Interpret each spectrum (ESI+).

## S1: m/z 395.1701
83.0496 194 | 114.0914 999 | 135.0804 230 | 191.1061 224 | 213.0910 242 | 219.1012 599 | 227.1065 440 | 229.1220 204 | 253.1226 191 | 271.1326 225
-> Low-mass fragments fit 135.0804 C9H11O+, 114.0914 C6H12NO+, 83.0496 C5H7O+. Formula: undetermined. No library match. Observed at 2.3 min.

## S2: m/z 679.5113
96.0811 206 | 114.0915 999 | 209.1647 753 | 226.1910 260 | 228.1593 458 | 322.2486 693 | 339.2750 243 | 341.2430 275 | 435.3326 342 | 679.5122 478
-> Low-mass fragments fit 114.0915 C6H12NO+, 96.0811 C6H10N+. Formula: undetermined. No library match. Observed at 2.3 min.

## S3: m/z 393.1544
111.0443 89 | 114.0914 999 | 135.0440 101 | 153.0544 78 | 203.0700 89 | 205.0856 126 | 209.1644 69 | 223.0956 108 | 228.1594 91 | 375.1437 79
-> Low-mass fragments fit 153.0544 C8H9O3+, 114.0914 C6H12NO+, 111.0443 C6H7O2+. Formula: undetermined. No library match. Observed at 2.6 min.

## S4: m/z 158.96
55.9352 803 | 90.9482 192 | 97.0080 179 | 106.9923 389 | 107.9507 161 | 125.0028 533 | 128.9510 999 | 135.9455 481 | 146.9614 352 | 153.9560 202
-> Reads as inorganic or metal-containing ion. (p = 0.80). Observed at 2.7 min.

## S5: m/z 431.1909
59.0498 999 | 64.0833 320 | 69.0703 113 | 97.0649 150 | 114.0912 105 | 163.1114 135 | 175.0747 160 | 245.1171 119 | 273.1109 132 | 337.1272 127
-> Low-mass fragments fit 114.0912 C6H12NO+, 97.0649 C6H9O+, 69.0703 C5H9+, 59.0498 C3H7O+. Formula: undetermined. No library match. Observed at 2.2 min.

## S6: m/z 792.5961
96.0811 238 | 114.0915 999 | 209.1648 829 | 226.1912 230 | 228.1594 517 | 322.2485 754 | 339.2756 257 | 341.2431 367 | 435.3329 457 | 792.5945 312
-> Low-mass fragments fit 114.0915 C6H12NO+, 96.0811 C6H10N+. Formula: undetermined. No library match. Observed at 2.5 min.

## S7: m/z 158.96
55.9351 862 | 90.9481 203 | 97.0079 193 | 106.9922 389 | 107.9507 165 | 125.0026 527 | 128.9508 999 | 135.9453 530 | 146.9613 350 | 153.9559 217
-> Reads as inorganic or metal-containing ion. (p = 0.80). Observed at 2.3 min.

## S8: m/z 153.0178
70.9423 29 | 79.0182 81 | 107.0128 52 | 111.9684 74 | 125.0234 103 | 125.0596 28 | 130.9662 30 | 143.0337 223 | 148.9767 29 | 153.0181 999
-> Low-mass fragments fit 125.0234 C6H5O3+, 79.0182 C5H3O+. Formula: undetermined. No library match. Observed at 2.8 min.

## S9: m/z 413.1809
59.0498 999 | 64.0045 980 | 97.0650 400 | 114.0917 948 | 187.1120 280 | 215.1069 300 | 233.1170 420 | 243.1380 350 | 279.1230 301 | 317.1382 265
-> Low-mass fragments fit 114.0917 C6H12NO+, 97.0650 C6H9O+. Formula: undetermined. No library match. Observed at 2.7 min.

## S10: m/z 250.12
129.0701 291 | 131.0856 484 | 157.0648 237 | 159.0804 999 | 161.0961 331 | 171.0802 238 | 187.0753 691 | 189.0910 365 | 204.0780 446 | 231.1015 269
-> Low-mass fragments fit 131.0856 C10H11+, 129.0701 C10H9+. Formula: undetermined. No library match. Observed at 2.0 min.

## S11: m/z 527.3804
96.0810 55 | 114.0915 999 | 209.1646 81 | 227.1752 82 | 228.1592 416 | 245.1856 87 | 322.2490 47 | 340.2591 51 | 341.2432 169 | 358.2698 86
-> Low-mass fragments fit 114.0915 C6H12NO+, 96.0810 C6H10N+. Formula: undetermined. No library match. Observed at 2.3 min.

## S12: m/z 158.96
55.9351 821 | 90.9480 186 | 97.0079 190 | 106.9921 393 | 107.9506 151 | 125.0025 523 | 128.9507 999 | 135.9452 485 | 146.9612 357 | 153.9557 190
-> Reads as inorganic or metal-containing ion. (p = 0.80). Observed at 2.8 min.

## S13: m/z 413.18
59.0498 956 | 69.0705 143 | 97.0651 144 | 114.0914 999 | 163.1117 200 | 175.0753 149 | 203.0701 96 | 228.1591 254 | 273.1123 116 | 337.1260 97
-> Low-mass fragments fit 163.1117 C11H15O+, 114.0914 C6H12NO+, 97.0651 C6H9O+, 69.0705 C5H9+, 59.0498 C3H7O+. Formula: undetermined. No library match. Observed at 2.2 min.

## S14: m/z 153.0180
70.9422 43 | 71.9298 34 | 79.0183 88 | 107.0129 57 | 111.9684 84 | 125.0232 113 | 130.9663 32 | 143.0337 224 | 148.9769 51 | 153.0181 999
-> Low-mass fragments fit 125.0232 C6H5O3+, 79.0183 C5H3O+. Formula: undetermined. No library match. Observed at 2.7 min.

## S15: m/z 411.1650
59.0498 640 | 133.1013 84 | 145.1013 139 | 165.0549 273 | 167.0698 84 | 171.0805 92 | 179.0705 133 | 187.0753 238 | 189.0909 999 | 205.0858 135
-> Low-mass fragments fit 145.1013 C11H13+. Formula: undetermined. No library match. Observed at 1.8 min.

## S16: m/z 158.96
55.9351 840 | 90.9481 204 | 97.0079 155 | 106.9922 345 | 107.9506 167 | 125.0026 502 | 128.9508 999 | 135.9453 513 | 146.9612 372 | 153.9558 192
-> Reads as inorganic or metal-containing ion. (p = 0.80). Observed at 1.9 min.

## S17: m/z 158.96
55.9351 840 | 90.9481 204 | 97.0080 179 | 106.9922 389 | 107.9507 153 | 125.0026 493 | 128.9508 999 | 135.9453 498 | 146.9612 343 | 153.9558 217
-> Reads as inorganic or metal-containing ion. (p = 0.80). Observed at 2.4 min.

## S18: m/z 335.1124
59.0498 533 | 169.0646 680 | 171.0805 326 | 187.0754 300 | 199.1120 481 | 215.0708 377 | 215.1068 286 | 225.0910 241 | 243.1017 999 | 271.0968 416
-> Formula: undetermined. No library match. Observed at 2.0 min.

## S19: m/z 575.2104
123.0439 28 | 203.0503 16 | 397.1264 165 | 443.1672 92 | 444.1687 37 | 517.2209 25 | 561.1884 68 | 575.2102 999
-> Low-mass fragments fit 123.0439 C7H7O2+. Formula: undetermined. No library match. Observed at 2.0 min.

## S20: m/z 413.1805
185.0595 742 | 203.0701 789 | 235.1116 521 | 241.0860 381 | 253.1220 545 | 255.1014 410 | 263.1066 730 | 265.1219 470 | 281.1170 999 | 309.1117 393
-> Formula: undetermined. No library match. Observed at 1.9 min.

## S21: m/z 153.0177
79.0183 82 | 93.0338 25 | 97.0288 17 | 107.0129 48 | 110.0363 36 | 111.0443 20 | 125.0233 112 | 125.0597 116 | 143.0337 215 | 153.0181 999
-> Low-mass fragments fit 125.0233 C6H5O3+, 97.0288 C5H5O2+, 93.0338 C6H5O+, 79.0183 C5H3O+. Formula: undetermined. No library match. Observed at 1.9 min.

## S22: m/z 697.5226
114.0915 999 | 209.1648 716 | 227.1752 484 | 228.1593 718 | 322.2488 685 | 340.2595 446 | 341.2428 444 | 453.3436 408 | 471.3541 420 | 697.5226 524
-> Low-mass fragments fit 114.0915 C6H12NO+. Formula: undetermined. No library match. Observed at 2.0 min.

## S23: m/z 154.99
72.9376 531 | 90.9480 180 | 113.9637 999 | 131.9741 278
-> Reads as inorganic or metal-containing ion. (p = 0.80). Observed at 2.7 min.

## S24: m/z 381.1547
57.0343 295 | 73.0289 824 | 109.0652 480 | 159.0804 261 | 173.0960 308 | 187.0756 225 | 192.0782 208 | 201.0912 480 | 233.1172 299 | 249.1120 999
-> Low-mass fragments fit 109.0652 C7H9O+, 73.0289 C3H5O2+. Formula: undetermined. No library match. Observed at 2.0 min.

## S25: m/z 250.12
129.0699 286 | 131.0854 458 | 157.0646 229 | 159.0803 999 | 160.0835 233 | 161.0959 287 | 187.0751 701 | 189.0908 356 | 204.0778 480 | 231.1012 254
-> Low-mass fragments fit 131.0854 C10H11+, 129.0699 C10H9+. Formula: undetermined. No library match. Observed at 2.0 min.

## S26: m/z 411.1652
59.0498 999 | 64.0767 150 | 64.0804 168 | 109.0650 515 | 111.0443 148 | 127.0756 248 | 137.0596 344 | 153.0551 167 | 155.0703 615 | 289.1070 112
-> Low-mass fragments fit 155.0703 C8H11O3+, 153.0551 C8H9O3+, 127.0756 C7H11O2+, 111.0443 C6H7O2+, 109.0650 C7H9O+. Formula: undetermined. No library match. Observed at 1.9 min.

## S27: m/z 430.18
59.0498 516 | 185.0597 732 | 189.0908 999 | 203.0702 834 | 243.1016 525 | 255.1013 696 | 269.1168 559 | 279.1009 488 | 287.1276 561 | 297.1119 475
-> Reads as calcium adduct ion (CaC18H34N2O5S+). (p = 0.60). Observed at 1.9 min.

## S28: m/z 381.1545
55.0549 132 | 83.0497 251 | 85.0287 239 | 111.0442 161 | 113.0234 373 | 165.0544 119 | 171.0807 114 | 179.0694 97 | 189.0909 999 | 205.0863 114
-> Low-mass fragments fit 113.0234 C5H5O3+, 111.0442 C6H7O2+, 85.0287 C4H5O2+, 83.0497 C5H7O+, 55.0549 C4H7+. Formula: undetermined. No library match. Observed at 1.8 min.

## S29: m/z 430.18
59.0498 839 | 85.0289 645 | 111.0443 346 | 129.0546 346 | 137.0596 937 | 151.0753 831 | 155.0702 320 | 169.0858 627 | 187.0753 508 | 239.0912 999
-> Low-mass fragments fit 155.0702 C8H11O3+, 129.0546 C6H9O3+, 111.0443 C6H7O2+, 85.0289 C4H5O2+, 59.0498 C3H7O+. Formula: undetermined. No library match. Observed at 1.9 min.

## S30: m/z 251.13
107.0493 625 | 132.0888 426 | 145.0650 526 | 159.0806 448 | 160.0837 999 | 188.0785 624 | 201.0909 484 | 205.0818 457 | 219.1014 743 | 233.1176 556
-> Formula: undetermined. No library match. Observed at 2.1 min.

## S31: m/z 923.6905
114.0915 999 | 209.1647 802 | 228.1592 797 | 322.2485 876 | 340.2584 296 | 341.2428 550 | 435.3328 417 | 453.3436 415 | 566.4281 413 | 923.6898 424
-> Low-mass fragments fit 114.0915 C6H12NO+. Formula: undetermined. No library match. Observed at 2.2 min.

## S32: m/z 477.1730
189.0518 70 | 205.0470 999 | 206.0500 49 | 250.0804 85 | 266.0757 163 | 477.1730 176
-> Formula: undetermined. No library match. Observed at 2.0 min.

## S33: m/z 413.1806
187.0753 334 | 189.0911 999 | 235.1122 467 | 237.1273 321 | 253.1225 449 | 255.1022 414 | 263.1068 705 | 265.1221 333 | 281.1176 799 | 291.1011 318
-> Formula: undetermined. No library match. Observed at 1.9 min.

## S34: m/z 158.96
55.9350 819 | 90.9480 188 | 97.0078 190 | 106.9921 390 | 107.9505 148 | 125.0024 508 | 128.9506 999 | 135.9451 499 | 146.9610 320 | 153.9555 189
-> Reads as inorganic or metal-containing ion. (p = 0.80). Observed at 2.6 min.

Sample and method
Species: Euphorbiaceae
Instrument: Q-Exactive Plus
Preparation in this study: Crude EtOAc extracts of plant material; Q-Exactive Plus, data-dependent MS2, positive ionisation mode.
Material: plant crude extract
Method: Q-Exactive Plus, ddMS2, positive mode
Extract: ethyl acetate
Setting: New Caledonia
Project: New Caledonian Euphorbiaceae part1
